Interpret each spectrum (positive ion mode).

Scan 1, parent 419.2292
70.065 12 C4H8N+
72.081 21 C4H10N+
86.096 100 C5H12N+
87.100 7
120.081 8 C8H10N+
130.065 10 C9H8N+
132.081 6 C9H10N+
159.092 29 C10H11N2+
160.095 5
185.165 7 C10H21N2O+
186.168 8
188.071 9 C11H10NO2+
189.075 5
225.123 8 C11H17N2O3+
242.128 5 C14H16N3O+
260.139 4 C14H18N3O2+
271.108 6 C15H15N2O3+
288.134 6 C15H18N3O3+
Identity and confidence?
[M+H]+ of C21H30N4O5; a weak lead is CCC(C)C(NC(=O)C(NC(=O)C(N)Cc1c[nH]c2ccccc12)C(C)O)C(=O)O or something close to it. Eluted at 178 s.

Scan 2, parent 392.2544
57.070 9 C4H9+
70.065 6 C4H8N+
71.086 14 C5H11+
86.096 100 C5H12N+
87.100 5
120.081 35 C8H10N+
149.023 95 C8H5O3+
150.027 16
167.034 7 C8H7O4+
199.181 26 C11H23N2O+
227.175 9 C12H23N2O2+
233.165 18 C14H21N2O+
261.160 4 C15H21N2O2+
279.170 7 C15H23N2O3+
What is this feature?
[M+H]+ of C21H33N3O4; a weak lead is Leu-Leu-Phe, CC(C)CC(N)C(=O)NC(CC(C)C)C(=O)NC(Cc1ccccc1)C(=O)O or something close to it. Eluted at 179 s.
Chance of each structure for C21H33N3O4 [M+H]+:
  Leu-Leu-Phe, CC(C)CC(N)C(=O)NC(CC(C)C)C(=O)NC(Cc1ccccc1)C(=O)O (23%)
  Leu-Ile-Phe, CCC(C)C(NC(=O)C(N)CC(C)C)C(=O)NC(Cc1ccccc1)C(=O)O (10%)
  Ile-Leu-Phe, CCC(C)C(N)C(=O)NC(CC(C)C)C(=O)NC(Cc1ccccc1)C(=O)O (6%)
  Ile-Ile-Phe, CCC(C)C(N)C(=O)NC(C(=O)NC(Cc1ccccc1)C(=O)O)C(C)CC (6%)
  none of these (55%)

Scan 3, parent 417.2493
70.065 8 C4H8N+
72.081 45 C4H10N+
86.096 100 C5H12N+
87.100 7
127.087 9 C6H11N2O+
129.102 4 C6H13N2O+
141.102 11 C7H13N2O+
146.060 4 C9H8NO+
159.092 17 C10H11N2+
185.165 60 C10H21N2O+
186.168 7
187.087 7 C11H11N2O+
188.071 59 C11H10NO2+
189.074 6
205.097 31 C11H13N2O2+
213.160 21 C11H21N2O2+
Identity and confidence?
[M+H]+ of C22H32N4O4; a weak lead is CC(C)CC(NC(=O)C(N)C(C)C)C(=O)NC(Cc1c[nH]c2ccccc12)C(=O)O or something close to it. Eluted at 179 s.
Chance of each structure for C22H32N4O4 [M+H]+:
  CC(C)CC(NC(=O)C(N)C(C)C)C(=O)NC(Cc1c[nH]c2ccccc12)C(=O)O (14%)
  CCC(C)C(NC(=O)C(N)C(C)C)C(=O)NC(Cc1c[nH]c2ccccc12)C(=O)O (5%)
  none of these (81%)

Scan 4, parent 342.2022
70.065 7 C4H8N+
72.081 7 C4H10N+
86.096 100 C5H12N+
87.100 4
113.107 4 C6H13N2+
132.102 17 C6H14NO2+
141.103 35 C7H13N2O+
169.097 5 C8H13N2O2+
185.165 7 C10H21N2O+
211.108 42 C10H15N2O3+
212.111 6
Identity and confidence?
Ion formula probably C16H28N3O5+. Eluted at 179 s.

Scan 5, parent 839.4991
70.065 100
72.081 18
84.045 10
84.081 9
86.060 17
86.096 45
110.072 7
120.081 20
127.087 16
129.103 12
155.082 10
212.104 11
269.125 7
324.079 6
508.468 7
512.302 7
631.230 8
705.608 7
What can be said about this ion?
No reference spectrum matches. No confident formula. Small ions: 155.082 C7H11N2O2+, 129.103 C6H13N2O+, 127.087 C6H11N2O+, 120.081 C8H10N+, 110.072 C5H8N3+, 86.096 C5H12N+, 86.060 C4H8NO+, 84.081 C5H10N+, 84.045 C4H6NO+, 72.081 C4H10N+, 70.065 C4H8N+. Eluted at 180 s.

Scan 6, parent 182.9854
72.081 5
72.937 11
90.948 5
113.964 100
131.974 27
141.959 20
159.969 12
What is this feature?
Likely inorganic or metal-containing ion. Eluted at 181 s.

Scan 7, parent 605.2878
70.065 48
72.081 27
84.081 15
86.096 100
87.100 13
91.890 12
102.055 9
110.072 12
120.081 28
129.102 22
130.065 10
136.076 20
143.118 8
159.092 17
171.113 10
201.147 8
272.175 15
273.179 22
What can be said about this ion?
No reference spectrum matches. No confident formula. Small ions: 159.092 C10H11N2+, 143.118 C7H15N2O+, 136.076 C8H10NO+, 130.065 C9H8N+, 129.102 C6H13N2O+, 120.081 C8H10N+, 110.072 C5H8N3+, 102.055 C4H8NO2+, 86.096 C5H12N+, 84.081 C5H10N+, 72.081 C4H10N+, 70.065 C4H8N+. Eluted at 181 s.

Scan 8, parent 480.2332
69.070 6 C5H9+
70.065 21 C4H8N+
72.081 9 C4H10N+
84.081 6 C5H10N+
86.096 66 C5H12N+
100.112 7 C6H14N+
110.071 7 C5H8N3+
120.081 24 C8H10N+
128.107 100 C7H14NO+
129.102 8 C6H13N2O+
129.110 9
136.076 17 C8H10NO+
159.092 9 C10H11N2+
173.129 8 C8H17N2O2+
188.071 35 C11H10NO2+
205.097 21 C11H13N2O2+
249.160 8 C14H21N2O2+
360.192 30 C19H26N3O4+
Annotation?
C23H34N3O8+; most likely C23H33N3O8 as [M+H]+. No structure assigned. Eluted at 182 s.

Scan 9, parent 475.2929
70.065 100 C4H8N+
72.081 37 C4H10N+
84.081 9 C5H10N+
86.096 95 C5H12N+
104.053 14
120.081 49 C8H10N+
129.102 10 C6H13N2O+
132.102 9 C6H14NO2+
169.133 67 C9H17N2O+
183.149 13 C10H19N2O+
185.165 18 C10H21N2O+
197.129 28 C10H17N2O2+
203.122 8
211.145 7 C11H19N2O2+
213.160 11 C11H21N2O2+
217.136 7
263.140 16 C14H19N2O3+
279.170 11 C15H23N2O3+
Annotation?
C25H39N4O5+; most likely C25H38N4O5 as [M+H]+. No structure assigned. This scan alone may not settle the call. Eluted at 182 s.
Chance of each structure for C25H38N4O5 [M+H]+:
  CCC(C)C(NC(=O)C1CCCN1C(=O)C(Cc1ccccc1)NC(=O)C(N)C(C)C)C(=O)O (in silico) (10%)
  CC(C)CC(NC(=O)C1CCCN1C(=O)C(Cc1ccccc1)NC(=O)C(N)C(C)C)C(=O)O (in silico) (4%)
  none of these (86%)

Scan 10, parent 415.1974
70.065 4 C4H8N+
72.081 12 C4H10N+
86.096 40 C5H12N+
143.118 4 C7H15N2O+
146.060 16 C9H8NO+
159.092 19 C10H11N2+
183.113 16 C9H15N2O2+
187.087 5 C11H11N2O+
188.071 100 C11H10NO2+
189.074 13
199.181 8
205.097 30 C11H13N2O2+
206.101 4
What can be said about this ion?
C21H27N4O5+; most likely C21H26N4O5 as [M+H]+. No structure assigned. Eluted at 183 s.
Chance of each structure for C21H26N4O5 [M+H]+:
  CC(C)C(NC(=O)C1CCC(=O)N1)C(=O)NC(Cc1c[nH]c2ccccc12)C(=O)O (in silico) (14%)
  none of these (86%)

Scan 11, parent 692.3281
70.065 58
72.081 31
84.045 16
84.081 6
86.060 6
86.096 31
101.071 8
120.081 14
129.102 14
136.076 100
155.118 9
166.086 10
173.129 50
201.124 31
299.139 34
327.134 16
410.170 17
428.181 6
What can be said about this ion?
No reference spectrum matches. No confident formula. Small ions: 173.129 C8H17N2O2+, 155.118 C8H15N2O+, 136.076 C8H10NO+, 129.102 C6H13N2O+, 120.081 C8H10N+, 101.071 C4H9N2O+, 86.096 C5H12N+, 86.060 C4H8NO+, 84.081 C5H10N+, 84.045 C4H6NO+, 72.081 C4H10N+, 70.065 C4H8N+. Eluted at 183 s.

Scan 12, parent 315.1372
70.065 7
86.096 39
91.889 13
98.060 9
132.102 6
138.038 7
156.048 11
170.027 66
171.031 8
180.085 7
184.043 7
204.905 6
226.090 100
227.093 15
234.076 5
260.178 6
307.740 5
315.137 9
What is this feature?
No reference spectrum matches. Formula candidates: C14H23N2O4S+ (score 0.41, explains 62%). Small ions: 132.102 C6H14NO2+, 98.060 C5H8NO+, 86.096 C5H12N+, 70.065 C4H8N+. Eluted at 184 s.

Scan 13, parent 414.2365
70.066 9 C4H8N+
72.081 13 C4H10N+
84.081 7 C5H10N+
86.096 100 C5H12N+
120.081 7 C8H10N+
132.102 6 C6H14NO2+
142.063 8 C8H9NNa+
143.118 20 C7H15N2O+
154.085 7 C6H13NNaO2+
171.113 7 C8H15N2O2+
188.071 38 C11H10NO2+
189.124 7
205.098 7 C11H13N2O2+
245.186 11 C12H25N2O3+
284.197 6 C14H26N3O3+
301.152 32 C15H22N2NaO3+
302.156 6
414.236 55 C21H33N3NaO4+ (precursor)
Annotation?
Ion formula probably C21H33N3NaO4+. Eluted at 185 s.

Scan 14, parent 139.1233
56.965 12
70.065 8 C4H8N+ loss of C4H7N
70.942 2
72.081 4 C4H10N+ loss of C4H5N
72.937 3
74.097 17 C4H12N+ loss of C4H3N
91.889 3
96.081 3 C6H10N+ loss of C2H5N
97.076 7 C5H9N2+ loss of C3H6
98.096 11 C6H12N+ loss of C2H3N
111.092 5 C6H11N2+ loss of C2H4
111.969 9
112.076 2
112.099 3
113.964 8
116.972 6
124.112 3
139.123 100 C8H15N2+ (precursor)
Identity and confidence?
Ion formula probably C8H15N2+. The call may need more than this one scan. Eluted at 186 s.

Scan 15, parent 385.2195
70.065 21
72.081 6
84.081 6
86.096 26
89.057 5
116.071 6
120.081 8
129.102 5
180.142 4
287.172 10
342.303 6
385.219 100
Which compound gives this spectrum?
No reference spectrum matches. Formula candidates: C16H29N6O5+ (score 0.30, explains 79%). Small ions: 129.102 C6H13N2O+, 120.081 C8H10N+, 116.071 C5H10NO2+, 86.096 C5H12N+, 84.081 C5H10N+, 72.081 C4H10N+, 70.065 C4H8N+. Eluted at 186 s.

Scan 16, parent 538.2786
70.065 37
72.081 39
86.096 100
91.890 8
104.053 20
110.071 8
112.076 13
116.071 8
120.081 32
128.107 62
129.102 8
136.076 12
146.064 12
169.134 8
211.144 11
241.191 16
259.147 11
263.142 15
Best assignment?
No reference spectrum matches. No confident formula. Small ions: 169.134 C9H17N2O+, 136.076 C8H10NO+, 129.102 C6H13N2O+, 128.107 C7H14NO+, 120.081 C8H10N+, 116.071 C5H10NO2+, 112.076 C6H10NO+, 110.071 C5H8N3+, 86.096 C5H12N+, 72.081 C4H10N+, 70.065 C4H8N+. Eluted at 187 s.

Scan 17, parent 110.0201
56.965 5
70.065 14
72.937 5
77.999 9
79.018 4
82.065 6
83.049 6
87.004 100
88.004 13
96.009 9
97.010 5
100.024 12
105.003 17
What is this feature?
Probably not a sample metabolite as such: magnesium adduct ion, MgC2H4N3O+. Eluted at 187 s.

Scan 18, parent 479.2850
70.065 14 C4H8N+
72.081 7 C4H10N+
86.096 100 C5H12N+
87.100 5
120.081 35 C8H10N+
121.084 5
129.103 6 C6H13N2O+
144.081 6 C10H10N+
156.081 7 C11H10N+
166.086 5 C9H12NO2+
173.129 20 C8H17N2O2+
183.092 6 C12H11N2+
201.124 11 C9H17N2O3+
207.113 7 C11H15N2O2+
253.152 5
279.170 10 C15H23N2O3+
301.156 5 C17H21N2O3+
366.236 6
What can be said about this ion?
C24H39N4O6+; most likely C24H38N4O6 as [M+H]+. No structure assigned. Eluted at 188 s.

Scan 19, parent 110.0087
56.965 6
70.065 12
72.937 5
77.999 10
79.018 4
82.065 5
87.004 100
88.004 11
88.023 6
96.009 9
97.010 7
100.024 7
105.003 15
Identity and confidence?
Probably not a sample metabolite as such: magnesium adduct ion, MgC3H4NO2+. Eluted at 188 s.

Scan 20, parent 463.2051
70.065 10 C4H8N+
72.081 6 C4H10N+
86.096 95 C5H12N+
87.100 6
120.081 34 C8H10N+
143.032 15
157.134 23 C8H17N2O+
166.086 6 C9H12NO2+
185.129 17 C9H17N2O2+
188.071 8 C11H10NO2+
205.097 5 C11H13N2O2+
212.068 13 C10H12O5+•
230.079 35 C10H14O6+•
279.170 19 C15H23N2O3+
325.151 7
343.163 100 C16H25NO7+•
344.166 21
463.205 9 C23H31N2O8+ (precursor)
What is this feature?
Ion formula probably C23H31N2O8+. This ion alone may not settle the call. Eluted at 188 s.

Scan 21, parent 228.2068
72.081 100 C4H10N+
73.084 4
86.096 77 C5H12N+
87.100 15
114.091 8 C6H12NO+
154.159 15 C10H20N+ loss of C2H6N2O
155.162 6
156.138 44 C9H18NO+ loss of C3H8N2
157.142 5
182.154 12 C11H20NO+ loss of CH6N2
183.150 52 C10H19N2O+ loss of C2H7N
184.153 5
199.181 11 C11H23N2O+ loss of CH3N
200.185 5
Which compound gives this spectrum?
The ion is C12H26N3O+. This scan alone may not settle the call. Eluted at 190 s.

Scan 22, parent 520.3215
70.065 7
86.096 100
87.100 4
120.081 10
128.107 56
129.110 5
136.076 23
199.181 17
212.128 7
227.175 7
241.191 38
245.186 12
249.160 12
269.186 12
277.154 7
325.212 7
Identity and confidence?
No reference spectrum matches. No confident formula. Small ions: 136.076 C8H10NO+, 128.107 C7H14NO+, 120.081 C8H10N+, 86.096 C5H12N+, 70.065 C4H8N+. Eluted at 191 s.

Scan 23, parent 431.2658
70.065 8 C4H8N+
86.096 100 C5H12N+
113.108 10 C6H13N2+
130.065 27 C9H8N+
132.081 23 C9H10N+
141.103 78 C7H13N2O+
144.081 14 C10H10N+
159.092 82 C10H11N2+
170.060 22 C11H8NO+
187.087 51 C11H11N2O+
188.071 11 C11H10NO2+
200.144 19 C14H18N+
227.154 24 C15H19N2+
255.149 28 C16H19N2O+
272.176 76 C16H22N3O+
273.179 16
300.171 24 C17H22N3O2+
301.155 12 C17H21N2O3+
Best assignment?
[M+H]+ of C23H34N4O4; a weak lead is CCC(C)C(NC(=O)C(N)Cc1c[nH]c2ccccc12)C(=O)NC(CC(C)C)C(=O)O or something close to it. Eluted at 194 s.
Chance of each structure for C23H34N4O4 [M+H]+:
  CCC(C)C(NC(=O)C(N)Cc1c[nH]c2ccccc12)C(=O)NC(CC(C)C)C(=O)O (12%)
  CCC(C)C(NC(=O)C(CC(C)C)NC(=O)C(N)Cc1c[nH]c2ccccc12)C(=O)O (11%)
  CCC(C)C(NC(=O)C(NC(=O)C(N)Cc1c[nH]c2ccccc12)C(C)CC)C(=O)O (9%)
  CC(C)CC(NC(=O)C(CC(C)C)NC(=O)C(N)Cc1c[nH]c2ccccc12)C(=O)O (9%)
  none of these (59%)

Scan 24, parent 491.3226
72.081 25 C4H10N+
86.096 100 C5H12N+
87.100 6
120.081 53 C8H10N+
166.086 4 C9H12NO2+
185.165 31 C10H21N2O+
186.169 4
213.160 21 C11H21N2O2+
219.149 5 C13H19N2O+
233.165 5 C14H21N2O+
279.171 24 C15H23N2O3+
380.253 4
What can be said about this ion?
[M+H]+ of C26H42N4O5; a weak lead is CC(C)CC(N)C(=O)NC(CC(C)C)C(=O)NC(C(=O)NC(Cc1ccccc1)C(=O)O)C(C)C or something close to it. Eluted at 194 s.

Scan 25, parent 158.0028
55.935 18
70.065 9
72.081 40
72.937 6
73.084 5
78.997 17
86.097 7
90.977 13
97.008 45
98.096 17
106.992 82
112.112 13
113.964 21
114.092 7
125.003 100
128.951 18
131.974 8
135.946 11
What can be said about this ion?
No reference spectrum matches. No confident formula. Eluted at 194 s.

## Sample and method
Sample origin: Prevotella buccae
MS platform: Q Exactive
Preparation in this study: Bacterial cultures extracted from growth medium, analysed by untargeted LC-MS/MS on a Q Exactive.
Strain: G000184945 | Segatella buccae A021
Study: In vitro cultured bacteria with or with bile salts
